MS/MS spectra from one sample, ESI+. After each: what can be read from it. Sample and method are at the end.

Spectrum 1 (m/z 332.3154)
(332.315, 1000) [C19H42NO3+ precursor]  (284.294, 210) [C18H38NO+ (loss of CH4O2)]  (122.081, 127) [C4H12NO3+]  (98.984, 242)  (74.060, 63) [C3H8NO+]  (58.065, 69) [C3H8N+]
Annotation: Tentative composition C19H42NO3+. This ion alone may not settle the call. Energy setting: 27.5.

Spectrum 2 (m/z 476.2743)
(476.274, 131) [C21H44NNaO7P+ precursor]  (434.234, 73)  (433.232, 1000) [C19H39NaO7P+ (loss of C2H5N)]  (415.221, 311) [C19H37NaO6P+ (loss of C2H7NO)]  (323.193, 83)  (313.273, 239) [C19H37O3+]  (120.966, 95)  (89.059, 68) [C4H9O2+]
(85.028, 163) [C4H5O2+]  (69.080, 69)
Annotation: A weak lead: LPE 16:0, C21H44NO7P, [M+Na]+. Energy setting: 27.5.

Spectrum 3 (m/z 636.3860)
(184.073, 1000)  (125.000, 71) [C2H6O4P+]  (86.096, 162) [C5H12N+]  (69.097, 52)  (69.069, 60) [C5H9+]  (69.027, 41)  (69.014, 45)
Annotation: Tentative composition C31H59NO10P+. Energy setting: 27.5.
